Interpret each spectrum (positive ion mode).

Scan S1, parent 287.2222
[199.1686, 4] / [157.0586, 4] / [141.1663, 4] / [111.1170, 100] C8H15+ / [107.0863, 4] / [104.9388, 4] / [97.1012, 8] C7H13+ / [95.0853, 6] C7H11+ / [93.0699, 4] C7H9+ / [83.0858, 10] C6H11+ / [81.0708, 4] C6H9+ / [81.0004, 4] / [74.8864, 3] / [72.0036, 3] / [69.0703, 70] C5H9+ / [57.0705, 6] C4H9+ / [55.0549, 10] C4H7+
Call: [M+H]+ of C16H30O4, probably 2,2,4-Trimethyl-1,3-pentadienol diisobutyrate, CC(C)C(=O)OCC(C)(C)C(OC(=O)C(C)C)C(C)C. Estimated probability 0.90. RT = 11.5 min.
Candidates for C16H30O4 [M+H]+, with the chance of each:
  2,2,4-Trimethyl-1,3-pentadienol diisobutyrate, CC(C)C(=O)OCC(C)(C)C(OC(=O)C(C)C)C(C)C 0.90
  not listed 0.10

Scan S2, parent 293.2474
[293.2481, 23] C19H33O2+ (precursor) / [261.2222, 11] C18H29O+ loss of CH4O / [243.2109, 11] C18H27+ loss of CH6O2 / [187.1482, 7] / [177.1284, 6] C12H17O+ / [173.1328, 12] / [159.1170, 10] C12H15+ / [151.1485, 6] C11H19+ / [151.1125, 6] C10H15O+ / [149.1325, 8] C11H17+ / [149.0962, 7] C10H13O+ / [147.1171, 8] C11H15+ / [145.1010, 8] C11H13+ / [137.1326, 14] C10H17+ / [135.1171, 11] / [133.1014, 8] / [131.0856, 9] C10H11+ / [123.1169, 26] C9H15+ / [121.1014, 15] / [109.1013, 43] C8H13+ / [107.0857, 13] C8H11+ / [95.0857, 90] C7H11+ / [93.0700, 12] C7H9+ / [83.0859, 7] C6H11+ / [81.0702, 100] C6H9+ / [79.0544, 7] C6H7+ / [69.0703, 9] C5H9+ / [67.0547, 56] C5H7+
Call: Tentatively the lipid FA 18:3 methyl ester (C19H32O2, [M+H]+). Estimated probability 0.59. RT = 11.6 min

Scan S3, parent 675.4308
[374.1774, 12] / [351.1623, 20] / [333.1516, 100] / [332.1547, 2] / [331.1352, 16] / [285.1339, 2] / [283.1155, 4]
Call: Formula candidates: C34H60N4NaO8+, score 0.11. RT = 11.6 min

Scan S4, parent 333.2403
[333.2405, 100] C19H34NaO3+ (precursor) / [301.2140, 80] C18H30NaO2+ loss of CH4O / [292.2913, 13] / [126.0357, 3] / [104.0342, 4] / [95.0854, 4] C7H11+ / [67.0548, 4] C5H7+
Call: C19H34NaO3+; most likely C19H34O3 as [M+Na]+. No structure assigned. Estimated probability 0.82. RT = 11.6 min.
Candidates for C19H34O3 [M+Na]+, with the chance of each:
  S-Methoprene, COC(C)(C)CCCC(C)CC=CC(C)=CC(=O)OC(C)C 0.48
  not listed 0.52

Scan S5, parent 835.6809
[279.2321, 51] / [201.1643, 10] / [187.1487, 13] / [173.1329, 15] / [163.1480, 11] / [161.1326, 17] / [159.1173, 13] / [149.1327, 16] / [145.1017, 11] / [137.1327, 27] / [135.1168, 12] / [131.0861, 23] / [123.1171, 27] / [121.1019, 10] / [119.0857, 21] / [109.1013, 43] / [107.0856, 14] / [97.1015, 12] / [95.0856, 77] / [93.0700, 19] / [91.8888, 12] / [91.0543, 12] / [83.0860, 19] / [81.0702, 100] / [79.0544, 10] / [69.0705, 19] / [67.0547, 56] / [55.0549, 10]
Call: Small ions: 173.1329 C13H17+, 163.1480 C12H19+, 161.1326 C12H17+, 159.1173 C12H15+, 149.1327 C11H17+, 145.1017 C11H13+, 137.1327 C10H17+, 131.0861 C10H11+, 123.1171 C9H15+, 119.0857 C9H11+, 109.1013 C8H13+, 107.0856 C8H11+, 97.1015 C7H13+, 95.0856 C7H11+, 93.0700 C7H9+, 91.0543 C7H7+, 83.0860 C6H11+, 81.0702 C6H9+, 79.0544 C6H7+, 69.0705 C5H9+, 67.0547 C5H7+. RT = 11.6 min

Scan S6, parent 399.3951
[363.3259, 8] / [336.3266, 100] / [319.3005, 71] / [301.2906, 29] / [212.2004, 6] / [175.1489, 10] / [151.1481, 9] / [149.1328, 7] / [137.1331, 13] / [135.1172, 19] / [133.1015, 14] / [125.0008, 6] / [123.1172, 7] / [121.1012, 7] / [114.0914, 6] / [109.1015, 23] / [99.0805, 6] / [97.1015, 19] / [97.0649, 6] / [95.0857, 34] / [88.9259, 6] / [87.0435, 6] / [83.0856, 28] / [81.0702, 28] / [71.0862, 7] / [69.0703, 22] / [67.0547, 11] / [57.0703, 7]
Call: Formula candidates: C24H51N2O2+, score 0.48. Small ions: 151.1481 C11H19+, 149.1328 C11H17+, 137.1331 C10H17+, 123.1172 C9H15+, 114.0914 C6H12NO+, 109.1015 C8H13+, 99.0805 C6H11O+, 97.1015 C7H13+, 97.0649 C6H9O+, 95.0857 C7H11+, 83.0856 C6H11+, 81.0702 C6H9+, 69.0703 C5H9+, 67.0547 C5H7+, 57.0703 C4H9+. RT = 11.7 min

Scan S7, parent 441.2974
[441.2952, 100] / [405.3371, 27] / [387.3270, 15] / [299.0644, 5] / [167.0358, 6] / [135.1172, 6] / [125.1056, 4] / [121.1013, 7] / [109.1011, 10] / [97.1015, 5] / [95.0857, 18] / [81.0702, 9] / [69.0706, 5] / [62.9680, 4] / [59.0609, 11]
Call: Small ions: 109.1011 C8H13+, 97.1015 C7H13+, 95.0857 C7H11+, 81.0702 C6H9+, 59.0609 C2H7N2+. RT = 11.7 min

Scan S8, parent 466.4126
[466.4123, 7] C25H56NO6+ (precursor) / [425.3245, 16] / [239.1493, 100] C10H23O6+ / [234.2074, 6] C12H28NO3+ / [177.1122, 10] / [173.0428, 6] / [151.0961, 7] C6H15O4+ / [133.0860, 62] / [119.0587, 5] / [89.0599, 59] / [71.0863, 5] C5H11+
Call: C25H56NO6+; most likely C25H52O6 as [M+NH4]+. No structure assigned. Estimated probability 0.88. RT = 11.7 min.
Candidates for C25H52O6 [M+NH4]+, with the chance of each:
  CCCCCCCCCCCCCCCOCCOCCOCCOCCOCCO 0.29
  CCCCCCCCCCCCCC(C)OCCOCCOCCOCCOCCO (in silico) 0.06
  not listed 0.65

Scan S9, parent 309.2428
[277.2166, 100] C18H29O2+ loss of CH4O / [231.2109, 10] C17H27+ loss of C2H6O3 / [179.1436, 11] C12H19O+ / [161.1326, 20] C12H17+ / [151.1119, 43] C10H15O+ / [149.1325, 12] C11H17+ / [147.1169, 16] C11H15+ / [135.1171, 14] / [133.1015, 16] / [125.0965, 15] C8H13O+ / [119.0856, 12] C9H11+ / [109.1014, 18] C8H13+ / [107.0857, 23] C8H11+ / [105.0699, 18] C8H9+ / [99.0805, 22] C6H11O+ / [97.1013, 12] C7H13+ / [95.0856, 20] C7H11+ / [95.0491, 20] C6H7O+ / [93.0700, 35] C7H9+ / [91.0545, 12] C7H7+ / [83.0857, 12] C6H11+ / [83.0493, 10] C5H7O+ / [81.0701, 31] C6H9+ / [81.0337, 14] C5H5O+ / [79.0544, 18] C6H7+ / [71.0859, 29] C5H11+ / [69.0703, 24] C5H9+ / [67.0547, 22] C5H7+
Call: Probably FA 18:3;O methyl ester, C19H32O3, as [M+H]+. Estimated probability 0.75. RT = 11.7 min

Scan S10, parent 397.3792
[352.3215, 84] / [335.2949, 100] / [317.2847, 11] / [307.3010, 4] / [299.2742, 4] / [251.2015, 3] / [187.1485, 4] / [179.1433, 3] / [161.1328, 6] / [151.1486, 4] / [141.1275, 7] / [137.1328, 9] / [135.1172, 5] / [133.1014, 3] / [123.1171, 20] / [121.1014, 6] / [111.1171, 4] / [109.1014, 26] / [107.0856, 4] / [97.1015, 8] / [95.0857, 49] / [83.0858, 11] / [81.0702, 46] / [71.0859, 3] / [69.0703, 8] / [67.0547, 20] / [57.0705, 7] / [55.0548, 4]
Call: Formula candidates: C24H49N2O2+, score 0.43. Losses from the precursor: C2H7N to 352.3215. Small ions: 161.1328 C12H17+, 141.1275 C9H17O+, 137.1328 C10H17+, 123.1171 C9H15+, 109.1014 C8H13+, 97.1015 C7H13+, 95.0857 C7H11+, 83.0858 C6H11+, 81.0702 C6H9+, 69.0703 C5H9+, 67.0547 C5H7+, 57.0705 C4H9+. RT = 11.7 min

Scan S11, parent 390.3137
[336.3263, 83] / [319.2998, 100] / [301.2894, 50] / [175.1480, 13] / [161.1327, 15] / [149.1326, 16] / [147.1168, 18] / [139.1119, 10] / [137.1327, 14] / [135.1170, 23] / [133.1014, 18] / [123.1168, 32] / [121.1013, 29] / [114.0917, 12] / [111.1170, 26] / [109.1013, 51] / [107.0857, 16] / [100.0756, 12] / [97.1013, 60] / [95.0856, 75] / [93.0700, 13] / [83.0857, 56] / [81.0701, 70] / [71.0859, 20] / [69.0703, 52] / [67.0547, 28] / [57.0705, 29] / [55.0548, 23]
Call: Small ions: 161.1327 C12H17+, 149.1326 C11H17+, 147.1168 C11H15+, 139.1119 C9H15O+, 137.1327 C10H17+, 123.1168 C9H15+, 114.0917 C6H12NO+, 111.1170 C8H15+, 109.1013 C8H13+, 107.0857 C8H11+, 100.0756 C5H10NO+, 97.1013 C7H13+, 95.0856 C7H11+, 93.0700 C7H9+, 83.0857 C6H11+, 81.0701 C6H9+, 71.0859 C5H11+, 69.0703 C5H9+, 67.0547 C5H7+, 57.0705 C4H9+, 55.0548 C4H7+. RT = 11.8 min

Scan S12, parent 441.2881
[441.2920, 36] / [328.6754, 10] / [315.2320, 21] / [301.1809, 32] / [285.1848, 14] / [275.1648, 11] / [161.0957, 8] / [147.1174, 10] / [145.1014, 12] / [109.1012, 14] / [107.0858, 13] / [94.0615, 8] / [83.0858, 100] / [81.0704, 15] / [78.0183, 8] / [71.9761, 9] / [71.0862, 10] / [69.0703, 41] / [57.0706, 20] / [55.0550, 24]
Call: Small ions: 147.1174 C11H15+, 145.1014 C11H13+, 109.1012 C8H13+, 107.0858 C8H11+, 83.0858 C6H11+, 81.0704 C6H9+, 71.0862 C5H11+, 69.0703 C5H9+. RT = 11.8 min

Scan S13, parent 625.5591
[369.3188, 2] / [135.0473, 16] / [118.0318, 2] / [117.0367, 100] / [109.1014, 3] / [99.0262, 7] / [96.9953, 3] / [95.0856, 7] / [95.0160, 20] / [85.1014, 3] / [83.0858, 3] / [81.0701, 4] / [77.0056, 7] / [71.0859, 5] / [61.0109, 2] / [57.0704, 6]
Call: Formula candidates: C39H77O3S+, score 0.29. Small ions: 95.0856 C7H11+, 71.0859 C5H11+, 57.0704 C4H9+. RT = 11.9 min

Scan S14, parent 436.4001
[410.2749, 7] / [402.0004, 7] / [251.0475, 12] / [216.8425, 6] / [205.1762, 6] / [195.1229, 100] C8H19O5+ / [177.1127, 6] / [149.0240, 6] / [133.0862, 21] / [107.0702, 6] C4H11O3+ / [89.0600, 36] / [71.0860, 6] C5H11+
Call: [M+NH4]+ of C24H50O5; a weak lead is 2-[2-[2-(2-hexadecoxyethoxy)ethoxy]ethoxy]ethanol, CCCCCCCCCCCCCCCCOCCOCCOCCOCCO or something close to it. Estimated probability 0.50. RT = 11.9 min.
Candidates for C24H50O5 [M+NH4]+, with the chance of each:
  2-[2-[2-(2-hexadecoxyethoxy)ethoxy]ethoxy]ethanol, CCCCCCCCCCCCCCCCOCCOCCOCCOCCO 0.50
  not listed 0.50

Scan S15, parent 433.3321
[433.3312, 4] C27H45O4+ (precursor) / [354.0373, 3] / [266.0592, 2] / [203.1676, 2] / [167.0340, 4] / [158.9141, 3] / [149.0235, 72] C8H5O3+ / [99.1171, 4] / [91.8891, 3] / [85.1014, 79] C6H13+ / [71.0859, 100] C5H11+ / [57.0704, 52] C4H9+ / [55.0546, 2]
Call: C27H45O4+; most likely C27H44O4 as [M+H]+. No structure assigned. Estimated probability 0.92. RT = 11.9 min.
Candidates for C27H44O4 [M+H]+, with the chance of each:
  CC(C)CCCCCCCOC(=O)c1ccccc1C(=O)OCCCCCCC(C)C 0.14
  2-O-decyl 1-O-nonyl benzene-1,2-dicarboxylate, CCCCCCCCCCOC(=O)c1ccccc1C(=O)OCCCCCCCCC 0.09
  not listed 0.77

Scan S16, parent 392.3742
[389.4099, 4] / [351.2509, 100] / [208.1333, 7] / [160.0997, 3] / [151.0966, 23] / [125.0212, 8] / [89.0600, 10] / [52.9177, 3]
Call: Best ion formula, uncertain: C22H50NO4+. A better scan would help confirm this. Much of the strong signal is not assigned to this ion. RT = 11.9 min

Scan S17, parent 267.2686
[267.2686, 9] C18H35O+ (precursor) / [249.2581, 15] C18H33+ loss of H2O / [185.1899, 2] / [165.1630, 2] / [151.1488, 5] C11H19+ / [137.1327, 10] C10H17+ / [123.1169, 26] C9H15+ / [111.1169, 14] C8H15+ / [109.1013, 68] C8H13+ / [99.0806, 2] / [97.1013, 41] C7H13+ / [95.0856, 100] C7H11+ / [85.1012, 5] C6H13+ / [83.0858, 57] C6H11+ / [81.0701, 55] C6H9+ / [71.0859, 12] C5H11+ / [71.0495, 9] C4H7O+ / [69.0703, 25] C5H9+ / [67.0547, 18] C5H7+ / [57.0704, 13] C4H9+ / [55.0548, 14] C4H7+
Call: Tentatively the lipid FOH 18:2 (C18H34O, [M+H]+). Estimated probability 0.53. RT = 11.9 min

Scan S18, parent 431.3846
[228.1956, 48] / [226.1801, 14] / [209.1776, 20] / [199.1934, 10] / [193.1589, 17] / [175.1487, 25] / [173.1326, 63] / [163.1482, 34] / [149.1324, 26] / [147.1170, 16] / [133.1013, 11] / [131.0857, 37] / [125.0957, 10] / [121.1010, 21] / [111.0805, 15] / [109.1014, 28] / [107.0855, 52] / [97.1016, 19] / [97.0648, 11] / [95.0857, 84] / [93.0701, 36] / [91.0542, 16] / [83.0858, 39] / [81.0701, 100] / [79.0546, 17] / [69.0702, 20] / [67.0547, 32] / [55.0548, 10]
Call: Formula candidates: C24H51N2O4+, score 0.72. If C24H51N2O4+: peaks explained: 228.1956 C13H26NO2+, 226.1801 C13H24NO2+, 193.1589 C13H21O+, 175.1487 C13H19+, 173.1326 C13H17+, 163.1482 C12H19+, 149.1324 C11H17+, 147.1170 C11H15+, 131.0857 C10H11+, 125.0957 C8H13O+, 111.0805 C7H11O+, 109.1014 C8H13+, 107.0855 C8H11+, 97.1016 C7H13+, 97.0648 C6H9O+, 95.0857 C7H11+, 93.0701 C7H9+, 91.0542 C7H7+, 83.0858 C6H11+, 81.0701 C6H9+, 79.0546 C6H7+, 69.0702 C5H9+, 67.0547 C5H7+, 55.0548 C4H7+. RT = 12.0 min

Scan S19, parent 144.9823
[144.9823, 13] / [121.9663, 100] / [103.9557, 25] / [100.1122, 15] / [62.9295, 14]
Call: Reads as inorganic or metal-containing ion. Estimated probability 0.80. RT = 12.2 min

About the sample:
MS platform: Q Exactive
This injection: material: Pickles; extract: methanol-water 1:1; method: reverse phase C18, positive ESI, Q Exactive
Project: Burger ingredients common human diet
MassIVE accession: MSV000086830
